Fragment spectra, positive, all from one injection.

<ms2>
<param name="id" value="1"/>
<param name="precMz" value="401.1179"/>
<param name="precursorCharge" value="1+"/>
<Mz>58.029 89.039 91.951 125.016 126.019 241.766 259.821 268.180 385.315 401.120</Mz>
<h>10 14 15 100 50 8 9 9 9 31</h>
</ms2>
No formula scored well. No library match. Retention 267 s. Collision energy 53.

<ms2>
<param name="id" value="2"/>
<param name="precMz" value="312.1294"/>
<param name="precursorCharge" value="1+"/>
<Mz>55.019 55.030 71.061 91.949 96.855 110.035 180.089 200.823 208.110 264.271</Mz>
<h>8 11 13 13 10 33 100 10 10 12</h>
<annotation>"C3H3O+" "C2H3N2+" "C3H7N2+" "" "" "C4H4N3O+" "C7H10N5O+" "" "" ""</annotation>
</ms2>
Tentatively N2,N2-Dimethylguanosine, CN(C)c1nc2c(ncn2C2OC(CO)C(O)C2O)c(=O)[nH]1 or a related isomer (C12H17N5O5, [M+H]+). Likely class: Purine nucleosides. (p = 0.62). Retention 280 s. Collision energy 53.
Possible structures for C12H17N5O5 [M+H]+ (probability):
- N2,N2-Dimethylguanosine, CN(C)c1nc2c(ncn2C2OC(CO)C(O)C2O)c(=O)[nH]1: 0.49
- something else: 0.51

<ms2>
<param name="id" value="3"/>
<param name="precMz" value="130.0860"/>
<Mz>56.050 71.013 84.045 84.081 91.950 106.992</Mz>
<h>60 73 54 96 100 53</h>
<annotation>"C3H6N+ (loss of C3H6O2)" "C3H3O2+ (loss of C3H9N)" "C4H6NO+ (loss of C2H6O)" "C5H10N+ (loss of CH2O2)" "" ""</annotation>
</ms2>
Ion C6H12NO2+, likely [M+H]+ of C6H11NO2; structure open. (p = 0.72) The spectrum may be mixed. Retention 267 s. Collision energy 53.

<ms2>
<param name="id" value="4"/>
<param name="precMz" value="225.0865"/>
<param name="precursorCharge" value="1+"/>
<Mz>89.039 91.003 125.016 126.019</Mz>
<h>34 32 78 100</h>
<annotation>"C7H5+" "C2H3O4+" "" "C5H4NO3+ (loss of C5H9NO)"</annotation>
</ms2>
Tentative composition C10H13N2O4+. (p = 0.77). Retention 270 s. Collision energy 53.

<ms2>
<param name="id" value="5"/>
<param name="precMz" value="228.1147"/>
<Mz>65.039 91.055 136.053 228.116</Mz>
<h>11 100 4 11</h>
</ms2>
Formula candidates: C12H19ClNO+ (94% of fragment height). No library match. Retention 254 s. Collision energy 53.

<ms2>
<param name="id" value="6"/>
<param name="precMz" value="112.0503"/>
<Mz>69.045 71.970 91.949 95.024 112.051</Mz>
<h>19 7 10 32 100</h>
<annotation>"C3H5N2+ (loss of HNCO)" "" "" "C4H3N2O+ (loss of NH3)" "precursor"</annotation>
</ms2>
Tentatively Cytosine, N=c1ccnc(O)[nH]1 or a related isomer (C4H5N3O, [M+H]+). (p = 0.52). Retention 240 s. Collision energy 53.
Possible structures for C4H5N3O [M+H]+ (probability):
- Cytosine, N=c1ccnc(O)[nH]1: 0.44
- Imexon, NC1=NC(=O)N2CC12: 0.06
- something else: 0.50

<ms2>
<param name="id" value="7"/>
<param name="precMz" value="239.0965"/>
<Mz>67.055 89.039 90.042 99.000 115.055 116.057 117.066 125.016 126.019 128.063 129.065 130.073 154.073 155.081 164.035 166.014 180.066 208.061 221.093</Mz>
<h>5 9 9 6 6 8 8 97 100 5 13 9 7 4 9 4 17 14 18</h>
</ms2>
No formula scored well. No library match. The spectrum may be mixed. Retention 253 s. Collision energy 53.

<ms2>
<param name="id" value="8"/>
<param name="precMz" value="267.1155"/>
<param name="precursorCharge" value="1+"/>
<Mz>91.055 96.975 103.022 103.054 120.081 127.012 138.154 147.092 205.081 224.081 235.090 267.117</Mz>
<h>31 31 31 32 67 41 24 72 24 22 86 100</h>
<annotation>"C7H7+" "C4HOS+" "C4H7OS+" "C8H7+" "C8H10N+" "" "" "C9H11N2+" "" "" "C12H15N2OS+ (loss of CH4O)" "precursor"</annotation>
</ms2>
Ion C13H19N2O2S+, likely [M+H]+ of C13H18N2O2S; structure open. Likely class: Benzene and substituted derivatives. (p = 0.89). Retention 260 s. Collision energy 53.

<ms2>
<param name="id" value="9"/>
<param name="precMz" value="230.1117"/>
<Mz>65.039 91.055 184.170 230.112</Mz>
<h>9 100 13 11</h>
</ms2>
No formula scored well. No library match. Retention 257 s. Collision energy 53.

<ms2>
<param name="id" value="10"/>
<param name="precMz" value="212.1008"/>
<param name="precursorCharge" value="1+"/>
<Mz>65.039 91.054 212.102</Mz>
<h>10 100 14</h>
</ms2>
No formula scored well. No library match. Retention 237 s. Collision energy 53.

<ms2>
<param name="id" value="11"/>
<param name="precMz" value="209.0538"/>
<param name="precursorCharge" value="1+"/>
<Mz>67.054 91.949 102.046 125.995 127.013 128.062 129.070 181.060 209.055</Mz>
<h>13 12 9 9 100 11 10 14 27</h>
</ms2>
The ion is C12H12ClO+. What was isolated is the M+2 isotope of that ion. Retention 274 s. Collision energy 53.

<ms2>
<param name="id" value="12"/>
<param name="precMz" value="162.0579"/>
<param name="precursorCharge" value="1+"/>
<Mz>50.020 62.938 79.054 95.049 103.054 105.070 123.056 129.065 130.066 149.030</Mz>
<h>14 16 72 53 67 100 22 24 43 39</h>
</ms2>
The ion is C6H12NO2S+. A better scan would help confirm this. Some main peaks are unassigned, so the spectrum may be mixed. Retention 228 s. Collision energy 53.

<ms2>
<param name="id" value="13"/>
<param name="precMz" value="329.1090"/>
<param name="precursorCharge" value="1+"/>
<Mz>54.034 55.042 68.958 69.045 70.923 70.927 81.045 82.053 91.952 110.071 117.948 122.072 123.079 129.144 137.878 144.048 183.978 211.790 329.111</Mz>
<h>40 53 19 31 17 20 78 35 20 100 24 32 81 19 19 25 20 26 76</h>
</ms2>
Formula candidates: C12H17N4O7+ (56% of fragment height). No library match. Retention 270 s. Collision energy 53.

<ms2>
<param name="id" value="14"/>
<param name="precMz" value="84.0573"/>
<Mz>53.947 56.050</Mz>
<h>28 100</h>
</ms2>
Ion C3H6N3+, likely [M+H]+ of C3H5N3; structure open. The spectrum may be mixed. Retention 254 s. Collision energy 53.

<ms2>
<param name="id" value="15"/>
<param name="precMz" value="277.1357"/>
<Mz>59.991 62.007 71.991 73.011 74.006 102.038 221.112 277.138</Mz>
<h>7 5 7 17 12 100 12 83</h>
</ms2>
Formula candidates: C15H21N2OS+ (92% of fragment height). Top candidate: [M+H]+ of C15H20N2OS. Under C15H21N2OS+: assigned ions: 221.112 C12H17N2S+, 102.038 C4H8NS+, 74.006 C2H4NS+, 73.011 C3H5S+, 71.991 C2H2NS+, 62.007 CH4NS+, 59.991 CH2NS+. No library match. Retention 241 s. Collision energy 53.

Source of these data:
Species: Rattus norvegicus
MS platform: Thermo Q Exactive Orbitrap
Health: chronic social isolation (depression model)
Treatment: vehicle (saline)
Material: serum
Time: 3 weeks treatment
Sample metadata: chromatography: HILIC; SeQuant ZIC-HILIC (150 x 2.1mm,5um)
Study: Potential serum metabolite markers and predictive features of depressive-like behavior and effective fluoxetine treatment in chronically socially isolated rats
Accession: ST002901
